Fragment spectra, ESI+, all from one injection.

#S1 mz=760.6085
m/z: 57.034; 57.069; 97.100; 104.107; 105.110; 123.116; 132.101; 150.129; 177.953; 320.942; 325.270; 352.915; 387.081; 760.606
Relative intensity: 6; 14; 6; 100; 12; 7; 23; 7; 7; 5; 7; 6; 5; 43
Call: Tentative composition C46H82NO7+. Retention 8.5 min.
Assigned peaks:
  m/z 760.606 C46H82NO7+ (precursor)
  m/z 132.101 C6H14NO2+
  m/z 123.116 C9H15+
  m/z 104.107 C5H14NO+
  m/z 97.100 C7H13+
  m/z 57.069 C4H9+
  m/z 57.034 C3H5O+

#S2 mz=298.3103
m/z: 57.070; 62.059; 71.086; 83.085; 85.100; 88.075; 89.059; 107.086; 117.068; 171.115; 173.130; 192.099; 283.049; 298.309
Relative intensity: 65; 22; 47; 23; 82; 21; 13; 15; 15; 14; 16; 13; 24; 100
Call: Likely formula C19H39NO ([M+H]+, ion C19H40NO+). Retention 8.5 min.
Assigned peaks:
  m/z 298.309 C19H40NO+ (precursor)
  m/z 88.075 C4H10NO+
  m/z 85.100 C6H13+
  m/z 83.085 C6H11+
  m/z 71.086 C5H11+
  m/z 62.059 C2H8NO+
  m/z 57.070 C4H9+

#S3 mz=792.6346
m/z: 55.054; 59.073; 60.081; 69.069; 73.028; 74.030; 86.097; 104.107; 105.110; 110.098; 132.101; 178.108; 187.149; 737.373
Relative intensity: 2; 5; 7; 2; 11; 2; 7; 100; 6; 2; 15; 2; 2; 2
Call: Tentative composition C47H86NO8+. Retention 8.5 min.
Assigned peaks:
  m/z 132.101 C6H14NO2+
  m/z 104.107 C5H14NO+
  m/z 86.097 C5H12N+
  m/z 73.028 C3H5O2+
  m/z 60.081 C3H10N+

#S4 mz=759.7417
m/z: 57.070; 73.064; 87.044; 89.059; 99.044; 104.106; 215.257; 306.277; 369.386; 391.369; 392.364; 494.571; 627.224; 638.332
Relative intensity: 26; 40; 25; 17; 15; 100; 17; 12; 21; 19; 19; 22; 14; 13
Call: Fragments with one fitting formula: 99.044 C5H7O2+, 89.059 C4H9O2+, 87.044 C4H7O2+, 57.070 C4H9+. Commonly read as 89.059 (polyethylene glycol unit), though other structures fit. Retention 8.9 min.

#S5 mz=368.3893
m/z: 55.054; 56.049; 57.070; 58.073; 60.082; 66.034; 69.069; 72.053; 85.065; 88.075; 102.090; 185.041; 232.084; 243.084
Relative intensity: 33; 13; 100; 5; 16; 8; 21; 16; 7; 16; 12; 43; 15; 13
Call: [M+H]+ of C24H49NO; a weak lead is tetracosanamide, CCCCCCCCCCCCCCCCCCCCCCCC(N)=O or something close to it. A better scan would help confirm this. Retention 9.7 min.
Assigned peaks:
  m/z 102.090 C5H12NO+
  m/z 88.075 C4H10NO+
  m/z 85.065 C5H9O+
  m/z 69.069 C5H9+
  m/z 57.070 C4H9+
  m/z 56.049 C3H6N+
  m/z 55.054 C4H7+
Structure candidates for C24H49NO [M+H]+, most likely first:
  tetracosanamide, CCCCCCCCCCCCCCCCCCCCCCCC(N)=O, p=0.34
  not listed, p=0.66

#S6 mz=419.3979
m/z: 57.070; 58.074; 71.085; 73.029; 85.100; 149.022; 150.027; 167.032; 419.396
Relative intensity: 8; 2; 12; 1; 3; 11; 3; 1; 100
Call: Fragments with one fitting formula: 85.100 C6H13+, 73.029 C3H5O2+, 71.085 C5H11+, 57.070 C4H9+. Retention 9.7 min.

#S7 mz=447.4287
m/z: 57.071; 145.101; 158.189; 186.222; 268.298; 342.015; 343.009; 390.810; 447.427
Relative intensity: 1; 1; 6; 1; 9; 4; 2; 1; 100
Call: Ion formula C27H56N2NaO+; adduct and structure open. This ion alone may not settle the call. Retention 10.6 min.

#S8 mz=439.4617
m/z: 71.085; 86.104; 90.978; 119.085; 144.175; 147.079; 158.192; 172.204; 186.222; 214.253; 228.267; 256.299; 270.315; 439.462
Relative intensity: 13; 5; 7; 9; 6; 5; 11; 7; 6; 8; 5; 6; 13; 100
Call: Tentative composition C28H59N2O+. Retention 11.1 min.
Assigned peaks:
  m/z 439.462 C28H59N2O+ (precursor)
  m/z 270.315 C18H40N+
  m/z 256.299 C17H38N+
  m/z 228.267 C15H34N+
  m/z 214.253 C14H32N+
  m/z 186.222 C12H28N+
  m/z 144.175 C9H22N+
  m/z 119.085 C9H11+
  m/z 71.085 C5H11+
Structure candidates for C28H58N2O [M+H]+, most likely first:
  heptacosylurea, CCCCCCCCCCCCCCCCCCCCCCCCCCCNC(N)=O, p=0.08
  25-methylhexacosylurea, CC(C)CCCCCCCCCCCCCCCCCCCCCCCCNC(N)=O, p=0.08
  not listed, p=0.84

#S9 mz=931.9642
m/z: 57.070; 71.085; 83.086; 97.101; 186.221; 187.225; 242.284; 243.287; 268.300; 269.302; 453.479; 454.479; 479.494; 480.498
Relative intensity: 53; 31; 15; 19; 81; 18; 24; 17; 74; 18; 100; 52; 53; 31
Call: Fragments with one fitting formula: 97.101 C7H13+, 83.086 C6H11+, 71.085 C5H11+, 57.070 C4H9+. Retention 11.7 min.

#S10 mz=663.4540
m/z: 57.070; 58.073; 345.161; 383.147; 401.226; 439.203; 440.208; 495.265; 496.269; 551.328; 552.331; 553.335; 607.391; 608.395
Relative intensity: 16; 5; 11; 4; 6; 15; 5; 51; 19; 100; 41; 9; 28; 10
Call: [M+H]+ of C42H63O4P, probably Tris(2,4-di-tert-butylphenyl)phosphate, CC(C)(C)c1ccc(OP(=O)(Oc2ccc(C(C)(C)C)cc2C(C)(C)C)Oc2ccc(C(C)(C)C)cc2C(C)(C)C)c(C(C)(C)C)c1. Likely class: Organic phosphoric acids and derivatives. Retention 12.2 min.
Assigned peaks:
  m/z 607.391 C38H56O4P+ (loss of C4H8)
  m/z 551.328 C34H48O4P+
  m/z 495.265 C30H40O4P+
  m/z 439.203 C26H32O4P+
  m/z 401.226 C24H34O3P+
  m/z 345.161 C20H26O3P+
  m/z 57.070 C4H9+
Structure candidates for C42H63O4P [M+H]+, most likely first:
  Tris(2,4-di-tert-butylphenyl)phosphate, CC(C)(C)c1ccc(OP(=O)(Oc2ccc(C(C)(C)C)cc2C(C)(C)C)Oc2ccc(C(C)(C)C)cc2C(C)(C)C)c(C(C)(C)C)c1, p=0.81
  not listed, p=0.19

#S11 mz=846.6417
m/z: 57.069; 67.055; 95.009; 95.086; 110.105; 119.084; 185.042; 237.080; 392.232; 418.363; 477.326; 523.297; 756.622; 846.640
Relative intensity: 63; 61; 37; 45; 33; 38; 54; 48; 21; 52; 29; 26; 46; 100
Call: Fragments with one fitting formula: 95.086 C7H11+, 67.055 C5H7+, 57.069 C4H9+. Retention 13.1 min.

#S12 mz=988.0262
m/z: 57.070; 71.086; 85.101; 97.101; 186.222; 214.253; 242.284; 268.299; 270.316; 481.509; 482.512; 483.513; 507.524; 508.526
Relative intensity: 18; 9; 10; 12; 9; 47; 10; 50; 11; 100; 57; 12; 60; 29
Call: Fragments with one fitting formula: 97.101 C7H13+, 85.101 C6H13+, 71.086 C5H11+, 57.070 C4H9+. Retention 13.2 min.

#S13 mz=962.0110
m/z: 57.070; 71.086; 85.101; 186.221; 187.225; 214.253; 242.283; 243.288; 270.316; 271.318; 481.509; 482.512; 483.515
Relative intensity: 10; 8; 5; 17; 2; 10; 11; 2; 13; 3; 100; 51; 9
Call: Tentative composition C62H129N4O2+. This ion alone may not settle the call. Retention 13.3 min.
Assigned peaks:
  m/z 481.509 C31H65N2O+
  m/z 270.316 C18H40N+
  m/z 242.283 C16H36N+
  m/z 214.253 C14H32N+
  m/z 186.221 C12H28N+
  m/z 85.101 C6H13+
  m/z 71.086 C5H11+
  m/z 57.070 C4H9+

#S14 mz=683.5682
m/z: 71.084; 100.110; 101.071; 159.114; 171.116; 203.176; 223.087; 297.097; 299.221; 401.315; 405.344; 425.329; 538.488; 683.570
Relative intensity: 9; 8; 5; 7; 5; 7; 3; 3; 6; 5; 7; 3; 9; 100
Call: Fragments with one fitting formula: 171.116 C13H15+, 101.071 C4H9N2O+, 71.084 C5H11+. Retention 13.9 min.

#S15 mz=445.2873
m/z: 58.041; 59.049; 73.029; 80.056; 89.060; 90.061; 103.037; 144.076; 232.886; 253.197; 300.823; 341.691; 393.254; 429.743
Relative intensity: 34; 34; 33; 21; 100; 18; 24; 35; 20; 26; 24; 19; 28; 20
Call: Fragments with one fitting formula: 144.076 C5H10N3O2+, 89.060 C4H9O2+, 73.029 C3H5O2+, 59.049 C3H7O+. Commonly read as 89.060 (polyethylene glycol unit), though other structures fit. Retention 15.2 min.

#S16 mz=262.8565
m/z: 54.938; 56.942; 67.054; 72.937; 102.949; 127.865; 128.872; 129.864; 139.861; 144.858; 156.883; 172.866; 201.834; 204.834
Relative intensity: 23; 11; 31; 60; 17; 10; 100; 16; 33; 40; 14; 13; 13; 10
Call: Likely inorganic or metal-containing ion. Retention 15.3 min.

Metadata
Organism or sample type: Tunicata
Instrument: 6545 Q-TOF LC/MS
Preparation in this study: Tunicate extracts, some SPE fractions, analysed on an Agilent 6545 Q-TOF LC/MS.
Material: tunicate
Method: Agilent 6545 Q-TOF LC/MS
Study: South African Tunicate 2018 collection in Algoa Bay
